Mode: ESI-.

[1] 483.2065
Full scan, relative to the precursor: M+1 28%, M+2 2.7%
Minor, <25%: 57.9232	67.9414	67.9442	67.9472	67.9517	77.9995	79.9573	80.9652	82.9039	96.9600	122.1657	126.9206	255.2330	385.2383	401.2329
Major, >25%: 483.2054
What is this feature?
Assigned ions: 401.2329 C24H33O5-, 385.2383 C24H33O4-. Tentative composition C24H35O8S-. Retention 11.5 min. Collision energy 30.

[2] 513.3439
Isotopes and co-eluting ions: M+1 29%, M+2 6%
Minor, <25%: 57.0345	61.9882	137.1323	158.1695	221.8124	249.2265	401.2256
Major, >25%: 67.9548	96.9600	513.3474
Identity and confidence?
Ion formula C28H49O8-; adduct and structure open. This scan alone may not settle the call. Retention 11.5 min. Collision energy 30.

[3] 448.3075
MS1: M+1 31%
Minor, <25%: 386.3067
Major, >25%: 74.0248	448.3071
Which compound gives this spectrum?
Peaks explained: 386.3067 C25H40NO2-, 74.0248 C2H4NO2-. Likely Glycoursodeoxycholic acid, CC(CCC(=O)NCC(=O)O)C1CCC2C3C(O)CC4CC(O)CCC4(C)C3CCC12C or a close isomer (C26H43NO5, [M-H]-). Retention 11.6 min. Collision energy 30.
Candidates for C26H43NO5 [M-H]-, with the chance of each: Glycohyodeoxycholic acid, CC(CCC(=O)NCC(=O)O)C1CCC2C3CC(O)C4CC(O)CCC4(C)C3CCC12C, p=15%; glycodeoxycholic acid, CC(CCC(=O)NCC(=O)O)C1CCC2C3CCC4CC(O)CCC4(C)C3CC(O)C12C, p=13%; Glycoursodeoxycholic acid, CC(CCC(=O)NCC(=O)O)C1CCC2C3C(O)CC4CC(O)CCC4(C)C3CCC12C, p=8%; other, p=64%

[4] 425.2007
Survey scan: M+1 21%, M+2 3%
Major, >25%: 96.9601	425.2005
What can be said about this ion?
C22H33O6S-; most likely C22H34O6S as [M-H]-. No structure assigned. Retention 11.5 min. Collision energy 30.
Candidates for C22H34O6S [M-H]-, with the chance of each: CC(OS(=O)(=O)O)C1CCC2C3CCC4CC(C(=O)O)=CCC4(C)C3CCC12C, p=26%; other, p=74%

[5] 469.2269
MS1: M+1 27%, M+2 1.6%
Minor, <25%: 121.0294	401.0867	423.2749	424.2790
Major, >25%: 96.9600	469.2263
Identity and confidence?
C24H37O7S-; most likely C24H38O7S as [M-H]-. No structure assigned. Likely class: Steroids and steroid derivatives. Retention 11.4 min. Collision energy 30.

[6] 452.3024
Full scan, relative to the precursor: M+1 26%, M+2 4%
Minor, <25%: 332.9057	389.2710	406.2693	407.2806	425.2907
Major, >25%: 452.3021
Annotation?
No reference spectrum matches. Formula candidates: C25H42NO6- 0.72. Top candidate: [M-H]- of C25H43NO6. If C25H42NO6-: fragments: 425.2907 C24H41O6-, 407.2806 C24H39O5-. Precursor loses HCN to 425.2907, CH3NO to 407.2806. Retention 11.6 min. Collision energy 30.

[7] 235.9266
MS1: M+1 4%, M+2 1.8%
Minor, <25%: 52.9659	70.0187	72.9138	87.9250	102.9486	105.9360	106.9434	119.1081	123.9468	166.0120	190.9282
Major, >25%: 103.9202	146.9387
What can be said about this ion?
Reads as inorganic or metal-containing ion. Retention 11.5 min. Collision energy 30.

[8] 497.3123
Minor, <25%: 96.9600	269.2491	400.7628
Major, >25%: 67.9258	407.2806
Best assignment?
Likely CC(CCC(=O)OCCO)C1CCC2C3C(O)C(O)C4CC(O)CCC4(C)C3CCC12C or a close isomer (C26H44O6, [M+HCOO]-). This scan alone may not settle the call. The spectrum may be mixed. Retention 11.6 min. Collision energy 30.
Candidates for C26H44O6 [M+HCOO]-, with the chance of each: CC(CCC(=O)OCCO)C1CCC2C3C(O)C(O)C4CC(O)CCC4(C)C3CCC12C, p=41%; CC(CCC(=O)OCCO)C1CCC2C3C(O)CC4CC(O)CCC4(C)C3CC(O)C12C (in silico), p=5%; other, p=54%

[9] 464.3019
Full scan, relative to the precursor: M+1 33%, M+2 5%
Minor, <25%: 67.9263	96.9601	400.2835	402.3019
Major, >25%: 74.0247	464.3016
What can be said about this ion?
Likely glycocholic acid, CC(CCC(=O)NCC(=O)O)C1CCC2C3C(O)CC4CC(O)CCC4(C)C3CC(O)C12C or a close isomer (C26H43NO6, [M-H]-). Retention 11.5 min. Collision energy 30.
Candidates for C26H43NO6 [M-H]-, with the chance of each: glycohyocholic acid, CC(CCC(=O)NCC(=O)O)C1CCC2C3C(O)C(O)C4CC(O)CCC4(C)C3CCC12C, p=16%; glycocholic acid, CC(CCC(=O)NCC(=O)O)C1CCC2C3C(O)CC4CC(O)CCC4(C)C3CC(O)C12C, p=15%; CC(CCC(=O)NCC(=O)O)C1CCC2C3(O)CCC4CC(O)CCC4(C)C3CC(O)C12C, p=3%; other, p=66%

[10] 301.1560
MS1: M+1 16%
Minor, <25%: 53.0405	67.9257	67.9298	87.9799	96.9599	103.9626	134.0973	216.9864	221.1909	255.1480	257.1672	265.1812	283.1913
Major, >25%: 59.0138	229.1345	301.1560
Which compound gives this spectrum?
Tentative composition C17H21N2O3-. Retention 11.6 min. Collision energy 30.

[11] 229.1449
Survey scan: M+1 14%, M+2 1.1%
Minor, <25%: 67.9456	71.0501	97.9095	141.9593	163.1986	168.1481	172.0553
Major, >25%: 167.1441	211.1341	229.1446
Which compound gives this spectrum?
Tentatively Dodecanedioic acid, O=C(O)CCCCCCCCCCC(=O)O or a related isomer (C12H22O4, [M-H]-). Retention 11.5 min. Collision energy 30.
Candidates for C12H22O4 [M-H]-, with the chance of each: Dodecanedioic acid, O=C(O)CCCCCCCCCCC(=O)O, p=55%; other, p=45%

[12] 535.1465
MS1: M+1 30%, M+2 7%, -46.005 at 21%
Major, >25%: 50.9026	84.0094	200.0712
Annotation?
Tentative composition C25H27O13-. This scan alone may not settle the call. Retention 11.5 min. Collision energy 30.

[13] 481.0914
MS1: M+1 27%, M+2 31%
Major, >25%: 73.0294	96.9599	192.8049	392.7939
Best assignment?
Reads as inorganic or metal-containing ion. Retention 11.4 min. Collision energy 30.

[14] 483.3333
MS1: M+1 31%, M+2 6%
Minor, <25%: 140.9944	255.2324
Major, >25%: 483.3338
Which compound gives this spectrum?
Tentative composition C27H47O7-. This scan alone may not settle the call. Retention 11.4 min. Collision energy 30.

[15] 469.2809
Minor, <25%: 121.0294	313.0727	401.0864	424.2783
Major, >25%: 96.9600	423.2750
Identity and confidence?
Main product ions: 423.2750 C24H39O6-, 121.0294 C7H5O2-. Tentative composition C25H41O8-. The spectrum may be mixed. Retention 11.4 min. Collision energy 30.

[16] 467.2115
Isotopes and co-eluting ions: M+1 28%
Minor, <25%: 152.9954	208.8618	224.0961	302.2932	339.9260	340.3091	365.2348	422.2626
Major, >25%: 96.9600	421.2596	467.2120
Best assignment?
Tentative composition C24H35O7S-. This scan alone may not settle the call. Retention 11.5 min. Collision energy 30.

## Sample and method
Acquired on: Thermo Scientific Q Exactive Plus
